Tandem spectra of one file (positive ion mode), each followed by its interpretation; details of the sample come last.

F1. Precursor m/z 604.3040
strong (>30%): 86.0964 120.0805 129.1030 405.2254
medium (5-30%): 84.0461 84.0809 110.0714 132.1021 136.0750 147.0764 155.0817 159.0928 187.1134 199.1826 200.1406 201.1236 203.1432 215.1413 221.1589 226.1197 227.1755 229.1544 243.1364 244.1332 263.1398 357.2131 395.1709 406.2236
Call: Low-mass fragments fit 147.0764 C5H11N2O3+, 129.1030 C6H13N2O+, 120.0805 C8H10N+, 110.0714 C5H8N3+, 86.0964 C5H12N+, 84.0809 C5H10N+. Often a marker: 120.0805 (phenylalanine immonium), 110.0714 (histidine immonium), 86.0964 (leucine or isoleucine immonium); isomers are possible. Elutes at 4.2 min.

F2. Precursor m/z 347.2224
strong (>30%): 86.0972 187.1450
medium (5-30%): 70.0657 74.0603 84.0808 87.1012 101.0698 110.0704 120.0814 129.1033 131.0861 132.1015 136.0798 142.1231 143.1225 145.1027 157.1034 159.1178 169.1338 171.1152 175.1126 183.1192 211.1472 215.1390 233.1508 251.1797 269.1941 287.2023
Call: Mass differences fit C2H4O2 to 287.2023. Low-mass fragments fit 159.1178 C12H15+, 142.1231 C8H16NO+, 131.0861 C10H11+, 129.1033 C6H13N2O+, 120.0814 C8H10N+, 86.0972 C5H12N+, 84.0808 C5H10N+, 74.0603 C3H8NO+, 70.0657 C4H8N+. Often a marker: 120.0814 (phenylalanine immonium), 86.0972 (leucine or isoleucine immonium); isomers are possible. Elutes at 4.0 min.

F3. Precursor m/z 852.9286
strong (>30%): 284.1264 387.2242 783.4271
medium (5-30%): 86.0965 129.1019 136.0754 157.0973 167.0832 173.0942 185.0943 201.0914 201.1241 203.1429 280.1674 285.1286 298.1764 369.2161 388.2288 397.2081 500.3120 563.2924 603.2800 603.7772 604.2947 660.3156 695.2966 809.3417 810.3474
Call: Low-mass fragments fit 86.0965 C5H12N+. Often a marker: 86.0965 (leucine or isoleucine immonium); isomers are possible. Elutes at 4.4 min.

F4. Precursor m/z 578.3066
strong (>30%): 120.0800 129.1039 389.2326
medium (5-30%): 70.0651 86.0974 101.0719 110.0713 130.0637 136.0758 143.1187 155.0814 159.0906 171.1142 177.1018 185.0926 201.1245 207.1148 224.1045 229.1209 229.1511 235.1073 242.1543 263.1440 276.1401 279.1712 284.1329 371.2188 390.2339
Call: Low-mass fragments fit 143.1187 C7H15N2O+, 110.0713 C5H8N3+, 101.0719 C4H9N2O+, 86.0974 C5H12N+, 70.0651 C4H8N+. Often a marker: 86.0974 (leucine or isoleucine immonium); isomers are possible. Elutes at 4.5 min.

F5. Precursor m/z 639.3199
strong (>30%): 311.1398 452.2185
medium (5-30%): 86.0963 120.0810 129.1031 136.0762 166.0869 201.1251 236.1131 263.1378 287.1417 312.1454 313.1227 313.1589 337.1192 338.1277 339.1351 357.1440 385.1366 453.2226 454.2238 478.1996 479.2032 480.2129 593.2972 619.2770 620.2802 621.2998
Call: Low-mass fragments fit 136.0762 C8H10NO+, 129.1031 C6H13N2O+, 120.0810 C8H10N+, 86.0963 C5H12N+. Elutes at 4.3 min.

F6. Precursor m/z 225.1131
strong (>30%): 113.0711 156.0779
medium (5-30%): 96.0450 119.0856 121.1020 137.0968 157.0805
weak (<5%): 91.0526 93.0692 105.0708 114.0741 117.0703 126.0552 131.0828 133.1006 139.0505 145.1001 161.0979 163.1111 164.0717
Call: Composition C12H17O4+; not identified further. A better scan would help confirm this. Estimated probability 0.97. Elutes at 4.1 min.
Assigned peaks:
- 119.0856 C9H11+
- 121.1020 C9H13+
- 133.1006 C10H13+ loss of C2H4O4
- 137.0968 C9H13O+ loss of C3H4O3

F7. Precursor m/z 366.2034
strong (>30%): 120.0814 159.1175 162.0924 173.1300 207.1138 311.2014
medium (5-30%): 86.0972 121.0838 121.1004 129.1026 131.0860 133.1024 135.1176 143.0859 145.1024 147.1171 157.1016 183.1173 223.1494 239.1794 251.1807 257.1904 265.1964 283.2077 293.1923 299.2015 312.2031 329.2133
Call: Ion formula probably C18H28N3O5+. The call may need more than this one scan. Estimated probability 0.69. Elutes at 4.2 min.
Candidates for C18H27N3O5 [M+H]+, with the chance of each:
- 0.06 Ser-Phe-Ile, CCC(C)C(NC(=O)C(Cc1ccccc1)NC(=O)C(N)CO)C(=O)O
- 0.05 Ser-Phe-Leu, CC(C)CC(NC(=O)C(Cc1ccccc1)NC(=O)C(N)CO)C(=O)O
- 0.89 not listed
Assigned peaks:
- 86.0972 C5H12N+
- 120.0814 C8H10N+
- 129.1026 C6H13N2O+
- 131.0860 C10H11+
- 133.1024 C10H13+
- 135.1176 C10H15+
- 143.0859 C11H11+
- 145.1024 C11H13+
- 147.1171 C11H15+
- 157.1016 C12H13+
- 159.1175 C12H15+
- 162.0924 C10H12NO+
- 183.1173 C14H15+
- 207.1138 C11H15N2O2+
- 223.1494 C17H19+
- 257.1904 C16H23N3+•

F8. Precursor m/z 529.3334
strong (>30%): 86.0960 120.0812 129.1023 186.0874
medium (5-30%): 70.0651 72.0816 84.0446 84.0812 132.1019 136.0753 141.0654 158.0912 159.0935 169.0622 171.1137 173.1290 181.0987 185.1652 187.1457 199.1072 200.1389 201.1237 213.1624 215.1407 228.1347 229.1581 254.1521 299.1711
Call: Low-mass fragments fit 173.1290 C8H17N2O2+, 141.0654 C6H9N2O2+, 120.0812 C8H10N+, 86.0960 C5H12N+, 84.0812 C5H10N+, 84.0446 C4H6NO+, 72.0816 C4H10N+, 70.0651 C4H8N+. Often a marker: 120.0812 (phenylalanine immonium), 86.0960 (leucine or isoleucine immonium), 84.0812 (lysine or pipecolate immonium); isomers are possible. Elutes at 4.3 min.

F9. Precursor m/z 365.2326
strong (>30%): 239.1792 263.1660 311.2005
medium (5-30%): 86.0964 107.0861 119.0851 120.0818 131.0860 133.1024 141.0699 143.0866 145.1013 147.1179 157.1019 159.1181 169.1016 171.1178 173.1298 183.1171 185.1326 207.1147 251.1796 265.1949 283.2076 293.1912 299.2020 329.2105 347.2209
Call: Mass differences fit H2O to 347.2209, 2 H2O to 329.2105, 3 H2O to 311.2005. Low-mass fragments fit 171.1178 C13H15+, 157.1019 C12H13+, 147.1179 C11H15+, 145.1013 C11H13+, 143.0866 C11H11+, 141.0699 C11H9+, 131.0860 C10H11+, 120.0818 C8H10N+, 119.0851 C9H11+, 107.0861 C8H11+, 86.0964 C5H12N+. Often a marker: 120.0818 (phenylalanine immonium), 86.0964 (leucine or isoleucine immonium); isomers are possible. Elutes at 4.2 min.

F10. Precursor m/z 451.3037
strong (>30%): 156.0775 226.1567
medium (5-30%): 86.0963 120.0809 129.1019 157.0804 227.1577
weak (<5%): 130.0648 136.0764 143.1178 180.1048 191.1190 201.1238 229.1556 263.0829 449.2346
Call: Low-mass fragments fit 120.0809 C8H10N+, 86.0963 C5H12N+. Elutes at 4.5 min.

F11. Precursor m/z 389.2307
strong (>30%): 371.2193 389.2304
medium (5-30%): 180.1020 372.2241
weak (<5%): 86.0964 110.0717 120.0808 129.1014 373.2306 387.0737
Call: Likely Arbaprostil, CCCCCC(C)(O)C=CC1C(O)CC(=O)C1CC=CCCCC(=O)O (C21H34O5, [M+Na]+). Class: Fatty Acyls. Estimated probability 0.74. Elutes at 4.5 min.
Candidates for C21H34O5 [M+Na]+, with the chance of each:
- 0.74 Arbaprostil, CCCCCC(C)(O)C=CC1C(O)CC(=O)C1CC=CCCCC(=O)O
- 0.26 not listed
Assigned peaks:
- 371.2193 C21H32NaO4+ loss of H2O
- 389.2304 C21H34NaO5+ (precursor)

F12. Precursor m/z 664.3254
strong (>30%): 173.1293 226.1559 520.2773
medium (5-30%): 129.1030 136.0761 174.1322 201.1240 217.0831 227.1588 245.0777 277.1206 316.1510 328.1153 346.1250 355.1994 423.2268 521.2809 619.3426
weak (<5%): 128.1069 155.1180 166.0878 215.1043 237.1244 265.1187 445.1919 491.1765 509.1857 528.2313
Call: Low-mass fragments fit 136.0761 C8H10NO+, 129.1030 C6H13N2O+. Elutes at 4.1 min.

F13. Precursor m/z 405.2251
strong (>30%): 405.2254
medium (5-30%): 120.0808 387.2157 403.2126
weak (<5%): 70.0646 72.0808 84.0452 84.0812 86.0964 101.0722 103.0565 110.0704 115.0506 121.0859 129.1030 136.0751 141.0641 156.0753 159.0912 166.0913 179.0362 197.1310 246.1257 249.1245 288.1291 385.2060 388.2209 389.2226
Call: Mass differences fit H2O to 387.2157. Low-mass fragments fit 129.1030 C6H13N2O+, 120.0808 C8H10N+, 115.0506 C4H7N2O2+, 86.0964 C5H12N+, 84.0812 C5H10N+, 72.0808 C4H10N+, 70.0646 C4H8N+. Often a marker: 120.0808 (phenylalanine immonium), 86.0964 (leucine or isoleucine immonium); isomers are possible. Ranked ion formulas (unconfirmed): C19H29N6O4+ (72% of fragment height). Elutes at 4.2 min.

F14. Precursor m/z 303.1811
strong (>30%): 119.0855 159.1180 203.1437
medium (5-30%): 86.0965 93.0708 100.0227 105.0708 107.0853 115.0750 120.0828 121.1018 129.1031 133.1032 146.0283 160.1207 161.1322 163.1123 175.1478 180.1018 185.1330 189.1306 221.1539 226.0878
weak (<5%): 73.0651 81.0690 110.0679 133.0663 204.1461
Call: Ion formula probably C15H27O6+. Estimated probability 0.75. Elutes at 4.2 min.
Assigned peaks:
- 73.0651 C4H9O+
- 93.0708 C7H9+
- 105.0708 C8H9+
- 107.0853 C8H11+
- 115.0750 C6H11O2+
- 119.0855 C9H11+
- 121.1018 C9H13+
- 159.1180 C12H15+
- 161.1322 C12H17+
- 163.1123 C11H15O+
- 175.1478 C13H19+
- 185.1330 C14H17+
- 203.1437 C14H19O+
- 221.1539 C14H21O2+ loss of CH6O4

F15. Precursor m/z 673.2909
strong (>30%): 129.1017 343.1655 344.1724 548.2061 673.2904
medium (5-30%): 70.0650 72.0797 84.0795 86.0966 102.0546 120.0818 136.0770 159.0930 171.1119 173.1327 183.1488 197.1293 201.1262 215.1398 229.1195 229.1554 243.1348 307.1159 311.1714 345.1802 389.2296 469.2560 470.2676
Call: Low-mass fragments fit 173.1327 C13H17+, 120.0818 C8H10N+, 102.0546 C4H8NO2+, 86.0966 C5H12N+, 70.0650 C4H8N+. Often a marker: 120.0818 (phenylalanine immonium), 86.0966 (leucine or isoleucine immonium); isomers are possible. Elutes at 4.5 min.

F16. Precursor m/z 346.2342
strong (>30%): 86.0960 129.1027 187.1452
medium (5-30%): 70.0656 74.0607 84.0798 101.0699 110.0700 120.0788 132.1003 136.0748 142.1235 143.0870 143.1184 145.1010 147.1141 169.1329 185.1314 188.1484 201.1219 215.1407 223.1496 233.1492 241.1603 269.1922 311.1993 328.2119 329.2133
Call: Tentatively Thr-Leu-Ile, CCC(C)C(NC(=O)C(CC(C)C)NC(=O)C(N)C(C)O)C(=O)O or a related isomer (C16H31N3O5, [M+H]+). Class: Polypeptides. Estimated probability 0.52. Elutes at 4.0 min.
Candidates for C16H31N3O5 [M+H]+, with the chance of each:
- 0.18 Thr-Ile-Ile, CCC(C)C(NC(=O)C(NC(=O)C(N)C(C)O)C(C)CC)C(=O)O
- 0.05 Thr-Leu-Ile, CCC(C)C(NC(=O)C(CC(C)C)NC(=O)C(N)C(C)O)C(=O)O
- 0.04 Thr-Ile-Leu, CCC(C)C(NC(=O)C(N)C(C)O)C(=O)NC(CC(C)C)C(=O)O
- 0.73 not listed
Assigned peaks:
- 70.0656 C4H8N+
- 74.0607 C3H8NO+
- 86.0960 C5H12N+
- 129.1027 C6H13N2O+
- 142.1235 C8H16NO+
- 143.1184 C7H15N2O+
- 145.1010 C11H13+
- 147.1141 C6H15N2O2+
- 187.1452 C9H19N2O2+
- 233.1492 C10H21N2O4+

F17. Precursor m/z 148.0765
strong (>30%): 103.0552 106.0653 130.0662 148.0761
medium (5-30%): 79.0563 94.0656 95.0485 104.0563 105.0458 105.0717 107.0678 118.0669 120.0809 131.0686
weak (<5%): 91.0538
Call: Likely O=C1CCc2ccccc2N1 (C9H9NO, [M+H]+). Estimated probability 0.82. Elutes at 4.3 min.
Candidates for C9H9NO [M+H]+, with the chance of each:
- 0.82 O=C1CCc2ccccc2N1
- 0.18 not listed
Assigned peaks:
- 91.0538 C7H7+ benzyl/tropylium
- 94.0656 C6H8N+ loss of C3H2O
- 95.0485 C6H7O+ loss of C3H3N
- 103.0552 C8H7+ loss of CH3NO
- 106.0653 C7H8N+ loss of C2H2O
- 120.0809 C8H10N+ loss of CO
- 130.0662 C9H8N+ loss of H2O
- 148.0761 C9H10NO+ (precursor)

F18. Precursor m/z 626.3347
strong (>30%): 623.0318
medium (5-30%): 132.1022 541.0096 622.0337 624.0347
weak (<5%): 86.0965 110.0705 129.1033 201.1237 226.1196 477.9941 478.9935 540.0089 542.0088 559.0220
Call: Ion formula probably C31H44N7O7+. Much of the strong signal is not assigned to this ion. Elutes at 4.5 min.

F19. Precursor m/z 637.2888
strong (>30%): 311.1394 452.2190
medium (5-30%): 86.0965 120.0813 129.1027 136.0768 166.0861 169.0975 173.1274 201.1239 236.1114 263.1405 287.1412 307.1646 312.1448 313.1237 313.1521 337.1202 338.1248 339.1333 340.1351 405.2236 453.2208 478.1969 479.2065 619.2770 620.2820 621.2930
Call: Likely formula C33H40N4O9 ([M+H]+, ion C33H41N4O9+). Estimated probability 0.90. Elutes at 4.3 min.
Candidates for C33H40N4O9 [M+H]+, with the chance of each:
- 0.06 CC1=C(CCC(=O)O)C(=Cc2[nH]c(CC3NC(=O)C(C(O)CO)=C3C)c(C)c2CCC(=O)O)N=C1C=C1NC(=O)C(C)=C1CCO (in silico)
- 0.04 Cc1c(C=O)[nH]c(Cc2[nH]c3c(c2C)C(=O)C(C(=O)O)C3c2[nH]c(CC3NC(=O)C(CO)C3C)c(C)c2CCC(=O)O)c1CCO (in silico)
- 0.90 not listed
Assigned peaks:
- 86.0965 C5H12N+
- 120.0813 C8H10N+
- 129.1027 C6H13N2O+
- 136.0768 C8H10NO+
- 166.0861 C9H12NO2+
- 169.0975 C8H13N2O2+
- 201.1239 C9H17N2O3+
- 263.1405 C14H19N2O3+
- 287.1412 C19H17N3+•
- 307.1646 C16H23N2O4+
- 311.1394 C18H19N2O3+
- 313.1521 C13H21N4O5+
- 337.1202 C19H17N2O4+
- 338.1248 C16H20NO7+
- 339.1333 C19H19N2O4+
- 452.2190 C25H30N3O5+
- 478.1969 C26H28N3O6+
- 479.2065 C28H31O7+
- 619.2770 C33H39N4O8+ loss of H2O

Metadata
Species: Rattus norvegicus
Acquired on: impact
Method: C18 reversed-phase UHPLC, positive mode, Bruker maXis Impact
Material: cecal content
Keywords: GNPS, Metabolomics
Accession: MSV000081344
